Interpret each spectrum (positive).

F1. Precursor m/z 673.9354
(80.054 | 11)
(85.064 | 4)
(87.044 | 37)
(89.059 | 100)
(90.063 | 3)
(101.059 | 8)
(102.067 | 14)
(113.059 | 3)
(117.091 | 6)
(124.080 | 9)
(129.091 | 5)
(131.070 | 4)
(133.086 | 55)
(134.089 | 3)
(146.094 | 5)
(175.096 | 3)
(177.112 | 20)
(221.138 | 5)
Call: Fragments with one fitting formula: 89.059 C4H9O2+, 87.044 C4H7O2+. Possible markers: 89.059 (polyethylene glycol unit). RT 8.1 min.

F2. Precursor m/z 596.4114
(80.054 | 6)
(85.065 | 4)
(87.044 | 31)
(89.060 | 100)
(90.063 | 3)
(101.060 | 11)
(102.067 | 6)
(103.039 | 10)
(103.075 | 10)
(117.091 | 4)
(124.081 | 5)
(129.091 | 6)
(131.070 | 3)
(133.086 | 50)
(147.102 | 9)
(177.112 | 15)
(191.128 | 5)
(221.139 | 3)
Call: Fragments with one fitting formula: 147.102 C7H15O3+, 129.091 C7H13O2+, 103.075 C5H11O2+, 103.039 C4H7O3+, 101.060 C5H9O2+, 89.060 C4H9O2+, 87.044 C4H7O2+. Possible markers: 89.060 (polyethylene glycol unit). RT 8.1 min.

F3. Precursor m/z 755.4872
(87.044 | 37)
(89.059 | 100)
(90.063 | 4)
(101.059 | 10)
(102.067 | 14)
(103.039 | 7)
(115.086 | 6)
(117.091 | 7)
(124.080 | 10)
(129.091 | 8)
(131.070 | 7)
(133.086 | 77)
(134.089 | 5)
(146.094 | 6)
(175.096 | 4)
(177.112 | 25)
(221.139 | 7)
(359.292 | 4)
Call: Fragments with one fitting formula: 115.086 C5H11N2O+, 103.039 C4H7O3+, 89.059 C4H9O2+, 87.044 C4H7O2+. Possible markers: 89.059 (polyethylene glycol unit). RT 8.1 min.

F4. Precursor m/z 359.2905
(70.065 | 43) "C4H8N+"
(97.076 | 3)
(115.087 | 100) "C5H11N2O+"
(116.071 | 12) "C5H10NO2+"
(133.097 | 3)
(141.066 | 3)
(323.271 | 4) "C19H35N2O2+ loss of 2 H2O"
(341.282 | 3)
Call: Likely 3-hydroxytetradecanoyl ornithine, CCCCCCCCCCCC(O)CC(=O)NC(CCCN)C(=O)O or a close isomer (C19H38N2O4, [M+H]+). Class: Carboxylic acids and derivatives. Confidence 0.83. RT 8.1 min.
Candidates for C19H38N2O4 [M+H]+, with the chance of each: 3-hydroxytetradecanoyl ornithine, CCCCCCCCCCCC(O)CC(=O)NC(CCCN)C(=O)O (83%) | something else (17%)

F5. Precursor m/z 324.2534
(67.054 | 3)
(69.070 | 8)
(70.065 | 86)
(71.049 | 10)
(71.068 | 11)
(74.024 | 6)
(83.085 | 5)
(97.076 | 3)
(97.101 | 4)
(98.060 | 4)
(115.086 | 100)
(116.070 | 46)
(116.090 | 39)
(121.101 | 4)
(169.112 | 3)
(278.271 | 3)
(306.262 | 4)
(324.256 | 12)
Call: Ion formula C19H34NO3+; adduct and structure open. Another ion of the same compound would help confirm this. RT 8.1 min.

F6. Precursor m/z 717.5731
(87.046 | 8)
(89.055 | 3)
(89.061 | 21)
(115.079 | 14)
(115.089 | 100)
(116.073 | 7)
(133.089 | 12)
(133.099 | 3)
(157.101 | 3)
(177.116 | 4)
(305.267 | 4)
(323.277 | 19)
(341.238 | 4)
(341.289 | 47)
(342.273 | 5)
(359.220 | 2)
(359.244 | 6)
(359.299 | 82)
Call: Best ion formula, uncertain: C38H77N4O8+. Another ion of the same compound would help confirm this. RT 8.1 min.

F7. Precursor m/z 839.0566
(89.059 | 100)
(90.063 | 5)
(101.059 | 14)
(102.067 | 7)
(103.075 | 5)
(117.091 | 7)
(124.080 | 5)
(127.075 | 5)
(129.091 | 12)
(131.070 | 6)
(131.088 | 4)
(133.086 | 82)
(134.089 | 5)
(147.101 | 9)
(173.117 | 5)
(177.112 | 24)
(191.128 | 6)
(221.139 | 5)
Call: Fragments with one fitting formula: 173.117 C9H17O3+, 147.101 C7H15O3+, 131.070 C6H11O3+, 129.091 C7H13O2+, 117.091 C6H13O2+, 89.059 C4H9O2+. Possible markers: 89.059 (polyethylene glycol unit). RT 8.2 min.

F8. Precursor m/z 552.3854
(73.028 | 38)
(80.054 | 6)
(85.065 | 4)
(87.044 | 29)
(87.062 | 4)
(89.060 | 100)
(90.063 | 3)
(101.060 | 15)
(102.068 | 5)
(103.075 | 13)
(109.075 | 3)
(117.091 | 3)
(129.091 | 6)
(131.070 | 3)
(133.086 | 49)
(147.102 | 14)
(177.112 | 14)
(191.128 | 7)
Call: Fragments with one fitting formula: 147.102 C7H15O3+, 129.091 C7H13O2+, 103.075 C5H11O2+, 101.060 C5H9O2+, 89.060 C4H9O2+, 87.044 C4H7O2+, 73.028 C3H5O2+. Possible markers: 89.060 (polyethylene glycol unit). RT 8.2 min.

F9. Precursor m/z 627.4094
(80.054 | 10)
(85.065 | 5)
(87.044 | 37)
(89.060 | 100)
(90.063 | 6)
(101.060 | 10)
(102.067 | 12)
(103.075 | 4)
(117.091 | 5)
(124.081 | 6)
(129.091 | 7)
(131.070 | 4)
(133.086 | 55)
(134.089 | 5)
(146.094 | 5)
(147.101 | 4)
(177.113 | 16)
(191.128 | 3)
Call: Fragments with one fitting formula: 129.091 C7H13O2+, 117.091 C6H13O2+, 101.060 C5H9O2+, 89.060 C4H9O2+, 87.044 C4H7O2+. Possible markers: 89.060 (polyethylene glycol unit). Formula candidates: C34H59O10+ (81% of fragment height). RT 8.2 min.

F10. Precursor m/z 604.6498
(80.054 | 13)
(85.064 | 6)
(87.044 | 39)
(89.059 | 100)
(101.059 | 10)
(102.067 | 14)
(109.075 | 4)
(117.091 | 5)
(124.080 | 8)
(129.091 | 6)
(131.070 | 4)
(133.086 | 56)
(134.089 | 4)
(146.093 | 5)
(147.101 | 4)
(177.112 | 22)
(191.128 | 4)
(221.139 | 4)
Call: Fragments with one fitting formula: 89.059 C4H9O2+, 87.044 C4H7O2+. Possible markers: 89.059 (polyethylene glycol unit). RT 8.3 min.

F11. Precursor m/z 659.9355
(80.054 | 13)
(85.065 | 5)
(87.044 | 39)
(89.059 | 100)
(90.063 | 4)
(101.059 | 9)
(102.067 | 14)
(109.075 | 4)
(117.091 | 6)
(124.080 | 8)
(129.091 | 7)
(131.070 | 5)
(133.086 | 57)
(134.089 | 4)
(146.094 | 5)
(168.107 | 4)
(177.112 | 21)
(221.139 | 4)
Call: Fragments with one fitting formula: 131.070 C6H11O3+, 89.059 C4H9O2+, 87.044 C4H7O2+. Possible markers: 89.059 (polyethylene glycol unit). RT 8.3 min.

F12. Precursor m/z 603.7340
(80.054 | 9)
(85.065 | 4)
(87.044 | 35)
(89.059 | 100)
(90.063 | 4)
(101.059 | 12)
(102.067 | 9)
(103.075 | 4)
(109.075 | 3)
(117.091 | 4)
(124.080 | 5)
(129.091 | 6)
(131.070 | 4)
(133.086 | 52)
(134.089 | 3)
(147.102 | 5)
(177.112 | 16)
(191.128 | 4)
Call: Fragments with one fitting formula: 129.091 C7H13O2+, 89.059 C4H9O2+, 87.044 C4H7O2+. Possible markers: 89.059 (polyethylene glycol unit). RT 8.3 min.

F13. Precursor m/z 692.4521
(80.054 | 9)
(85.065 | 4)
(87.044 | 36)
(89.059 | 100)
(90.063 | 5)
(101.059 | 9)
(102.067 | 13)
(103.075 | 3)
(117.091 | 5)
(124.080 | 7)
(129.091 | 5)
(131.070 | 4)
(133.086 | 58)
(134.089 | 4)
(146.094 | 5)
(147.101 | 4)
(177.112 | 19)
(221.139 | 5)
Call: Best ion formula, uncertain: C32H67O15+. The selected precursor is its M+1 isotope peak. Confidence 0.63. RT 8.3 min.

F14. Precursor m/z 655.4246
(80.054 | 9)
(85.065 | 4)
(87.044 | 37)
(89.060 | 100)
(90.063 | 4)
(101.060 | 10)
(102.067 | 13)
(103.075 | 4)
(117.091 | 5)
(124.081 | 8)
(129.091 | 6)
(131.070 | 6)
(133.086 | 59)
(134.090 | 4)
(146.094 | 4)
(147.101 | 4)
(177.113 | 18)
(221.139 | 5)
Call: Fragments with one fitting formula: 131.070 C6H11O3+, 129.091 C7H13O2+, 101.060 C5H9O2+, 89.060 C4H9O2+, 87.044 C4H7O2+. Possible markers: 89.060 (polyethylene glycol unit). Formula candidates: C32H63O13+ (82% of fragment height). RT 8.3 min.

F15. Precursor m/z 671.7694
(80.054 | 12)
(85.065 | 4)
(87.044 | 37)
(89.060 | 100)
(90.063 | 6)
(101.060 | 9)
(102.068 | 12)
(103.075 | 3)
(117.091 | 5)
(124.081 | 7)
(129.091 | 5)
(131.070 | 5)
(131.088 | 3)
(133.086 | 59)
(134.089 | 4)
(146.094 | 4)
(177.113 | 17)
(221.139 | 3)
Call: Fragments with one fitting formula: 117.091 C6H13O2+, 101.060 C5H9O2+, 89.060 C4H9O2+, 87.044 C4H7O2+. Possible markers: 89.060 (polyethylene glycol unit). RT 8.3 min.

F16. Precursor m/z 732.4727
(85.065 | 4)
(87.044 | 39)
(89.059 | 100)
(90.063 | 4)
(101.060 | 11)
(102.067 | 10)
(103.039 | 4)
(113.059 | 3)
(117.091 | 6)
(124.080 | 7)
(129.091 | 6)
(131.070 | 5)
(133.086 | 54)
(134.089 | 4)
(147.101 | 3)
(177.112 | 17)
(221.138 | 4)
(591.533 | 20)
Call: Fragments with one fitting formula: 131.070 C6H11O3+, 101.060 C5H9O2+, 89.059 C4H9O2+, 87.044 C4H7O2+. Possible markers: 89.059 (polyethylene glycol unit). RT 8.3 min.

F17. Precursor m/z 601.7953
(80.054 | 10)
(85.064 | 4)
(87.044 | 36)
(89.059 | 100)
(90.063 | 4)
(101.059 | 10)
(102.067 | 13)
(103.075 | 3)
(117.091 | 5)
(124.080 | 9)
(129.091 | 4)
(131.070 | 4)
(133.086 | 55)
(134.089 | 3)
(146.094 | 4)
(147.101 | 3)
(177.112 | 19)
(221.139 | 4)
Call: Fragments with one fitting formula: 117.091 C6H13O2+, 89.059 C4H9O2+, 87.044 C4H7O2+. Possible markers: 89.059 (polyethylene glycol unit). RT 8.3 min.

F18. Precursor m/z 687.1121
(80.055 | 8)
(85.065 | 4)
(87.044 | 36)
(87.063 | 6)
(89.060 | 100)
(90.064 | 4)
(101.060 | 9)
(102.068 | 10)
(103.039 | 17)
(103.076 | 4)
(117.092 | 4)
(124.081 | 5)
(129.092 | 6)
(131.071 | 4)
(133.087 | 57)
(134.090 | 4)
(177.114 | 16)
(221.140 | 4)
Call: Fragments with one fitting formula: 103.039 C4H7O3+, 101.060 C5H9O2+, 89.060 C4H9O2+, 87.044 C4H7O2+. Possible markers: 89.060 (polyethylene glycol unit). RT 8.3 min.

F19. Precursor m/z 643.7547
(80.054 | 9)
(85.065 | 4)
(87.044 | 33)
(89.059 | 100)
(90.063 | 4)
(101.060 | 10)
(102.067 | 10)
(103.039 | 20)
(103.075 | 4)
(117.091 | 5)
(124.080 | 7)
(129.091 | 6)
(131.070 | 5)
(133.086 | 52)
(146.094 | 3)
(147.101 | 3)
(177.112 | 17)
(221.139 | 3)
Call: Fragments with one fitting formula: 129.091 C7H13O2+, 103.039 C4H7O3+, 101.060 C5H9O2+, 89.059 C4H9O2+, 87.044 C4H7O2+. Possible markers: 89.059 (polyethylene glycol unit). RT 8.4 min.

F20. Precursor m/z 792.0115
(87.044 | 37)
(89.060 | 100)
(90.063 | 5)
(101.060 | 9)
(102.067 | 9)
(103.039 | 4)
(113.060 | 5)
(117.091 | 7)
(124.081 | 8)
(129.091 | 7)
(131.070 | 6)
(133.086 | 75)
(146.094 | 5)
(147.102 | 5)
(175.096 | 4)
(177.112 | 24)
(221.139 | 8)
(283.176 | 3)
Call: Fragments with one fitting formula: 147.102 C7H15O3+, 131.070 C6H11O3+, 129.091 C7H13O2+, 117.091 C6H13O2+, 101.060 C5H9O2+, 89.060 C4H9O2+, 87.044 C4H7O2+. Possible markers: 89.060 (polyethylene glycol unit). RT 8.4 min.

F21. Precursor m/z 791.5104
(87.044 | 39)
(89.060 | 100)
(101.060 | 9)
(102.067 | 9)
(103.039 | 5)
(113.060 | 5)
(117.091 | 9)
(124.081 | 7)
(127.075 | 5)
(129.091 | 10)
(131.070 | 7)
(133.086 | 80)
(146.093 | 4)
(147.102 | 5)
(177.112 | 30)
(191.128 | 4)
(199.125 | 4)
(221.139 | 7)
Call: Fragments with one fitting formula: 147.102 C7H15O3+, 131.070 C6H11O3+, 129.091 C7H13O2+, 127.075 C7H11O2+, 117.091 C6H13O2+, 103.039 C4H7O3+, 101.060 C5H9O2+, 89.060 C4H9O2+, 87.044 C4H7O2+. Possible markers: 89.060 (polyethylene glycol unit). RT 8.4 min.

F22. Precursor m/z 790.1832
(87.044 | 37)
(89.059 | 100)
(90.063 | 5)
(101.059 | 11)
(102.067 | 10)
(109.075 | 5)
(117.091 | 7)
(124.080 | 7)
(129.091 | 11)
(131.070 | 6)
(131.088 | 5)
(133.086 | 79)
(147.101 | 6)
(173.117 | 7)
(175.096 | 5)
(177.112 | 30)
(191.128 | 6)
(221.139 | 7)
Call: Fragments with one fitting formula: 173.117 C9H17O3+, 147.101 C7H15O3+, 131.070 C6H11O3+, 129.091 C7H13O2+, 89.059 C4H9O2+, 87.044 C4H7O2+. Possible markers: 89.059 (polyethylene glycol unit). RT 8.4 min.

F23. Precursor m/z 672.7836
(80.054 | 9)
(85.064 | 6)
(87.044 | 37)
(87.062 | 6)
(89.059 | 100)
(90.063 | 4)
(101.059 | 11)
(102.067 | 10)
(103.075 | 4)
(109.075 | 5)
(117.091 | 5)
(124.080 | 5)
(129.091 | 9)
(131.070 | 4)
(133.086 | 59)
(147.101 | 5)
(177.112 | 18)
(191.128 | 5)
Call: Fragments with one fitting formula: 89.059 C4H9O2+, 87.044 C4H7O2+. Possible markers: 89.059 (polyethylene glycol unit). RT 8.4 min.

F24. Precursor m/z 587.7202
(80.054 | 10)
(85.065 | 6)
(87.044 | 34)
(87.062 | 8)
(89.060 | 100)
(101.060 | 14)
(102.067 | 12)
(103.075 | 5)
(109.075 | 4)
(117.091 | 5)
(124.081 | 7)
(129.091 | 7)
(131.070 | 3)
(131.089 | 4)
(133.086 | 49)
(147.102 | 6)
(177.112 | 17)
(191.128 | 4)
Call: Fragments with one fitting formula: 147.102 C7H15O3+, 129.091 C7H13O2+, 101.060 C5H9O2+, 89.060 C4H9O2+, 87.044 C4H7O2+, 85.065 C5H9O+. Possible markers: 89.060 (polyethylene glycol unit). RT 8.5 min.

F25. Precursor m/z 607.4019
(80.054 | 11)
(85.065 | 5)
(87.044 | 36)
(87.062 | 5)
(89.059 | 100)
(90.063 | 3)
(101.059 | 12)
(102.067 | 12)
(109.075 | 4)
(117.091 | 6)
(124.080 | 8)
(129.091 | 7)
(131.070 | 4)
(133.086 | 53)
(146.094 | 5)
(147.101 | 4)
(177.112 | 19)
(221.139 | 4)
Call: Fragments with one fitting formula: 129.091 C7H13O2+, 89.059 C4H9O2+, 87.044 C4H7O2+. Possible markers: 89.059 (polyethylene glycol unit). RT 8.5 min.

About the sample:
Organism: Burkholderia
MS platform: Orbitrap ID-X
Study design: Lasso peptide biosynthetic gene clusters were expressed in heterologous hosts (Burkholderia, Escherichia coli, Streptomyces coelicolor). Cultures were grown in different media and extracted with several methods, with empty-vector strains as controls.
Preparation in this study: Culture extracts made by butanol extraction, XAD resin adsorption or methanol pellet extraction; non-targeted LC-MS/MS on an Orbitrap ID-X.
Medium: M20
Extract: XAD resin
Method: Orbitrap ID-X LC-MS/MS
Dataset: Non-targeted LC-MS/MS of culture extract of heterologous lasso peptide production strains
